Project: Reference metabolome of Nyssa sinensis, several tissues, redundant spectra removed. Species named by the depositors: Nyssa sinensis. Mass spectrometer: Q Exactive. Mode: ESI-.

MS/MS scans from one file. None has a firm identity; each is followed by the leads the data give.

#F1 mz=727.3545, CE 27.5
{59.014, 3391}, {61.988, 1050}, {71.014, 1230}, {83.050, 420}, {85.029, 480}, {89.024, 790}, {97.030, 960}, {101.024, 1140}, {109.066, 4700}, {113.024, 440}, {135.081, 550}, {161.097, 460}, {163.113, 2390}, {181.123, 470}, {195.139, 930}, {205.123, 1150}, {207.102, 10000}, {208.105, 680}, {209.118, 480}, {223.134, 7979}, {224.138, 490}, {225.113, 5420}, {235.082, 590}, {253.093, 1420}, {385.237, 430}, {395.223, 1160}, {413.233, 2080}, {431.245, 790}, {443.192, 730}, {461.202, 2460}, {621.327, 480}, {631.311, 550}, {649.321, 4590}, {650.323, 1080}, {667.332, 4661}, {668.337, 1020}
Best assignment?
Fragments with one fitting formula: 163.113 C11H15O-, 135.081 C9H11O-, 109.066 C7H9O-, 101.024 C4H5O3-, 97.030 C5H5O2-, 89.024 C3H5O3-, 71.014 C3H3O2-, 59.014 C2H3O2-. No confident formula. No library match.

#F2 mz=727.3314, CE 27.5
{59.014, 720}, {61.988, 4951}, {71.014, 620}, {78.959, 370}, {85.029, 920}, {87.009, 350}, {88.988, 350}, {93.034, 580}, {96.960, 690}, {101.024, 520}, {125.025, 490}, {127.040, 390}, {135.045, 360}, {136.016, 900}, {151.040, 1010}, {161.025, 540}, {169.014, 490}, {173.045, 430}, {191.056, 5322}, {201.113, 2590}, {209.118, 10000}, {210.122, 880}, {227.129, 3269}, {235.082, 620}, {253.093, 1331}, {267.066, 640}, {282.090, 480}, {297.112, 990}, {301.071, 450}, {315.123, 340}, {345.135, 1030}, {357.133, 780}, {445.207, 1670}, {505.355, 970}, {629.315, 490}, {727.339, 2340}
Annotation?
Fragments with one fitting formula: 101.024 C4H5O3-, 85.029 C4H5O2-, 71.014 C3H3O2-, 59.014 C2H3O2-. No confident formula. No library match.

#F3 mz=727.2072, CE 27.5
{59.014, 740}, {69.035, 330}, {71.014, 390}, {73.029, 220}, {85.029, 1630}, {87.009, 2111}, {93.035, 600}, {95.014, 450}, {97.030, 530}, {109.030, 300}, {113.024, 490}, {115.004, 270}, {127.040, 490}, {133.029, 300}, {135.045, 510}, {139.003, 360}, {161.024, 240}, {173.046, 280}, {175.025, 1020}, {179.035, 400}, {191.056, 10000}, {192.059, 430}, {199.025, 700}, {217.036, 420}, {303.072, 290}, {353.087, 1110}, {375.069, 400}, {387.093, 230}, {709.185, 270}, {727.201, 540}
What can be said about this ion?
Fragments with one fitting formula: 97.030 C5H5O2-, 93.035 C6H5O-, 87.009 C3H3O3-, 85.029 C4H5O2-, 59.014 C2H3O2-. No confident formula. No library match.

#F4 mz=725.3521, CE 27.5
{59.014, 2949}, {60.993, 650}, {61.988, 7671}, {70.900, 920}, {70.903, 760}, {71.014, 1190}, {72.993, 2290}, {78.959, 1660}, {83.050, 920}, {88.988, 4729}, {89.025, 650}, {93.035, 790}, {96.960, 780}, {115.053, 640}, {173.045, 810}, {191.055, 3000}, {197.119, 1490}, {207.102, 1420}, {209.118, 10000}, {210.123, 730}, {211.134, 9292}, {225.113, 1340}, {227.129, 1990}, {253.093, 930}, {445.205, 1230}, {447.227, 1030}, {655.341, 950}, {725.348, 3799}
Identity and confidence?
Ion formula probably C34H58ClO14-.
Peak formulas, by exact mass: 59.014: C2H3O2-; 60.993: CHO3-; 71.014: C3H3O2-; 72.993: C2HO3-; 78.959: CClO2-; 83.050: C5H7O-; 88.988: C2HO4-; 89.025: C3H5O3-; 93.035: C6H5O-; 197.119: C11H17O3-; 207.102: C12H15O3-; 209.118: C12H17O3-; 211.134: C12H19O3-; 225.113: C12H17O4-; 227.129: C12H19O4-; 253.093: C9H17O8-; 725.348: C34H58ClO14- precursor

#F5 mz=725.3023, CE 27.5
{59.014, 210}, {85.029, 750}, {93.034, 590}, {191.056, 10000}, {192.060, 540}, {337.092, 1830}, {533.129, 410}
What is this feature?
Fragments with one fitting formula: 93.034 C6H5O-, 85.029 C4H5O2-. No confident formula. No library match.

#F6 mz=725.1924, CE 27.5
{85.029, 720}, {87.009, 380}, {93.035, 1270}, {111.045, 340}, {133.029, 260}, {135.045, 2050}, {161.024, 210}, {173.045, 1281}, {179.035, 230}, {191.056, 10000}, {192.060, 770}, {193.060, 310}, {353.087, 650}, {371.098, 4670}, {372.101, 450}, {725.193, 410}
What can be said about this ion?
Ion formula probably C32H37O19-.
Peak formulas, by exact mass: 85.029: C4H5O2-; 93.035: C6H5O-; 135.045: C8H7O2-; 173.045: C7H9O5-; 191.056: C7H11O6-; 353.087: C16H17O9-; 725.193: C32H37O19- precursor

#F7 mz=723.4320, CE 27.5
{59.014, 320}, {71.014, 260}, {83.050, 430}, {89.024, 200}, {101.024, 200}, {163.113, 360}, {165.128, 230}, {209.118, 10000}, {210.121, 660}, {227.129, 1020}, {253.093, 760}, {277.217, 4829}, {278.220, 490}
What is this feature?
Ranked ion formulas (unconfirmed): C39H63O12- (89% of fragment height). The first would be C39H64O12 as [M-H]-. Assuming C39H63O12-: main product ions: 277.217 C18H29O2-, 253.093 C9H17O8-, 227.129 C12H19O4-, 209.118 C12H17O3-, 83.050 C5H7O-. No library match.

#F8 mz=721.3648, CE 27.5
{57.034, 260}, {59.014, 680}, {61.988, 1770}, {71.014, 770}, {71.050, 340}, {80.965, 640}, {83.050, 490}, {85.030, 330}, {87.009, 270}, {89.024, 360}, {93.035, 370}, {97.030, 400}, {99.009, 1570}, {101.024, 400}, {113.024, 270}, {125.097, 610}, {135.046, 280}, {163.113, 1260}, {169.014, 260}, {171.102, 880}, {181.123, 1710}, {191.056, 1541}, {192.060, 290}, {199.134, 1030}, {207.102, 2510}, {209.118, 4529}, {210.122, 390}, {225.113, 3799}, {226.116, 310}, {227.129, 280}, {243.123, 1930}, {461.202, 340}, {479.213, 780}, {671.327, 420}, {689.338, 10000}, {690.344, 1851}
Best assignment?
Ion formula probably C34H57O16-.
Peak formulas, by exact mass: 59.014: C2H3O2-; 71.014: C3H3O2-; 83.050: C5H7O-; 97.030: C5H5O2-; 99.009: C4H3O3-; 101.024: C4H5O3-; 125.097: C8H13O-; 163.113: C11H15O-; 171.102: C9H15O3-; 181.123: C11H17O2-; 191.056: C7H11O6-; 199.134: C11H19O3-; 207.102: C12H15O3-; 209.118: C12H17O3-; 225.113: C12H17O4-; 243.123: C12H19O5-; 479.213: C21H35O12-; 689.338: C33H53O15- (CH4O lost)

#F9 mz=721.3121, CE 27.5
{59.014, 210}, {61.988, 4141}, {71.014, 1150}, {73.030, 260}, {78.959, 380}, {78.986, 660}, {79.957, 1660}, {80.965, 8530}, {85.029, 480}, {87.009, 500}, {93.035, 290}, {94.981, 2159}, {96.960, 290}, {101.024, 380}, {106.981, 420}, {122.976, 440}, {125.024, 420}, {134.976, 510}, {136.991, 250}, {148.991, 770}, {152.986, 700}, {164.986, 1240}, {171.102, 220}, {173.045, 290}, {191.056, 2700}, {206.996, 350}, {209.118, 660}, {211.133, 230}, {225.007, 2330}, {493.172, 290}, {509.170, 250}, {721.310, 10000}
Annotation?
Fragments with one fitting formula: 87.009 C3H3O3-, 85.029 C4H5O2-, 71.014 C3H3O2-. No confident formula. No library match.

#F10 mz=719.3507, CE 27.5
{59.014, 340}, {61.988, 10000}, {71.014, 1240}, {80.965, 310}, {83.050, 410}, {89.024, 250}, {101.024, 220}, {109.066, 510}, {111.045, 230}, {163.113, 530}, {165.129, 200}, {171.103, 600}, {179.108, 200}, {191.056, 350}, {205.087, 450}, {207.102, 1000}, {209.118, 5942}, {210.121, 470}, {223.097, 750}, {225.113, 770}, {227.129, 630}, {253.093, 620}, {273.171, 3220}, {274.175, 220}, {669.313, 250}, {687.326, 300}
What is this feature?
Fragments with one fitting formula: 171.103 C9H15O3-, 163.113 C11H15O-, 109.066 C7H9O-, 71.014 C3H3O2-. No confident formula. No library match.

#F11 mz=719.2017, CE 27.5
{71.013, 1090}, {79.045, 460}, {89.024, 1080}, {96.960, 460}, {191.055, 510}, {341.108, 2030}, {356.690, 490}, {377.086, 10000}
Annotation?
Fragments with one fitting formula: 89.024 C3H5O3-, 71.013 C3H3O2-. Ranked ion formulas (unconfirmed): C34H39O15S- (78% of fragment height). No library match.

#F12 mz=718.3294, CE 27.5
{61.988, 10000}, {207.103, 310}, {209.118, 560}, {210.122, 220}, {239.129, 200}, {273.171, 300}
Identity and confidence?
No confident formula. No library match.

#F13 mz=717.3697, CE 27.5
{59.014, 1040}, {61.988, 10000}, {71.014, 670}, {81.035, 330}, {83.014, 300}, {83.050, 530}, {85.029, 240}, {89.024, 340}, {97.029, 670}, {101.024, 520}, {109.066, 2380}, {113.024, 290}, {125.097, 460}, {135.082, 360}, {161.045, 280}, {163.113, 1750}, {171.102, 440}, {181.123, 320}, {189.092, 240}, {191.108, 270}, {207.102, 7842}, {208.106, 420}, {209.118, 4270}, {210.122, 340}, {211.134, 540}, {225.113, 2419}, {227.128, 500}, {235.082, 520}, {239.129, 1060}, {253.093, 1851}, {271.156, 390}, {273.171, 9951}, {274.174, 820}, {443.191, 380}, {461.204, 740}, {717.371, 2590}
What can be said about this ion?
Fragments with one fitting formula: 163.113 C11H15O-, 109.066 C7H9O-, 101.024 C4H5O3-, 97.029 C5H5O2-, 83.050 C5H7O-, 71.014 C3H3O2-, 59.014 C2H3O2-. No confident formula. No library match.

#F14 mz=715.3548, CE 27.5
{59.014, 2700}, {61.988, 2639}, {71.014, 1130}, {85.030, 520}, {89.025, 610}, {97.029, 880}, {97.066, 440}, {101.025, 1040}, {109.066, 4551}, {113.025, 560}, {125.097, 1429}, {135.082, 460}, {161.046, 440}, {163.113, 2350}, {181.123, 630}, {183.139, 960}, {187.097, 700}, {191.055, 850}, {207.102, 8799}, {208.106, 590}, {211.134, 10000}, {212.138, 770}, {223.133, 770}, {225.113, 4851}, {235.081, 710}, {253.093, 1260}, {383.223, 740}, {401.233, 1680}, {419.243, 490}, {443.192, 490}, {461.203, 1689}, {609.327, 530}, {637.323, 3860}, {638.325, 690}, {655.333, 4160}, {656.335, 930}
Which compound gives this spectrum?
Losses from the precursor: C2H4O2 to 655.333. Fragments with one fitting formula: 163.113 C11H15O-, 125.097 C8H13O-, 113.025 C5H5O3-, 109.066 C7H9O-, 101.025 C4H5O3-, 97.029 C5H5O2-, 89.025 C3H5O3-, 85.030 C4H5O2-, 71.014 C3H3O2-, 59.014 C2H3O2-. No confident formula. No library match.

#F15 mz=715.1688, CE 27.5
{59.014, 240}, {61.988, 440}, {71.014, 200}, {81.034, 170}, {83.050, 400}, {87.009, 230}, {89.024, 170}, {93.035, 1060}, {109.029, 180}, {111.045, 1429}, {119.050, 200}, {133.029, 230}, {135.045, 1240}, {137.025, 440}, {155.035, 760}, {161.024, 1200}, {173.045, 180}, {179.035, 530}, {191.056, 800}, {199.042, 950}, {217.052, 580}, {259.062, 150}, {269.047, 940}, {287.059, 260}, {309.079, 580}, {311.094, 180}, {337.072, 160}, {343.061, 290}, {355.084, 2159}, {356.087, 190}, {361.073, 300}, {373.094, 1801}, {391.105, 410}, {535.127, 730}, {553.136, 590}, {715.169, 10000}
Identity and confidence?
Fragments with one fitting formula: 111.045 C6H7O2-, 109.029 C6H5O2-, 93.035 C6H5O-, 89.024 C3H5O3-, 87.009 C3H3O3-, 83.050 C5H7O-, 81.034 C5H5O-, 71.014 C3H3O2-, 59.014 C2H3O2-. Possible markers: 93.035 (phenolate). No confident formula. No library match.

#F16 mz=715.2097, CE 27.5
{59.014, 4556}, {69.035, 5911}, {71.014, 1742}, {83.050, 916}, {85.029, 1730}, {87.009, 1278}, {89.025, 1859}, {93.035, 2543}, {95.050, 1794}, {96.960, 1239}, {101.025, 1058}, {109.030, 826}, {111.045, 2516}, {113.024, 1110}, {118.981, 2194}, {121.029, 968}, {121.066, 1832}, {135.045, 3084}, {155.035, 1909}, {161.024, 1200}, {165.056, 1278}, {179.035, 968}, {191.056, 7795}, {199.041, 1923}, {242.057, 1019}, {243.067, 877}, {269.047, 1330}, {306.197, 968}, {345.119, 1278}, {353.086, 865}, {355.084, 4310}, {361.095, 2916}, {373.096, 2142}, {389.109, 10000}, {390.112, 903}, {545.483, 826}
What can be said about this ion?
Ion formula probably C31H39O19-.
Peak formulas, by exact mass: 59.014: C2H3O2-; 69.035: C4H5O-; 71.014: C3H3O2-; 83.050: C5H7O-; 85.029: C4H5O2-; 87.009: C3H3O3-; 89.025: C3H5O3-; 93.035: C6H5O-; 95.050: C6H7O-; 101.025: C4H5O3-; 109.030: C6H5O2-; 111.045: C6H7O2-; 113.024: C5H5O3-; 121.029: C7H5O2-; 121.066: C8H9O-; 135.045: C8H7O2-; 155.035: C7H7O4-; 161.024: C9H5O3-; 165.056: C9H9O3-; 179.035: C9H7O4-; 191.056: C7H11O6-; 199.041: C12H7O3-; 243.067: C14H11O4-; 269.047: C15H9O5-; 345.119: C15H21O9-; 389.109: C16H21O11-
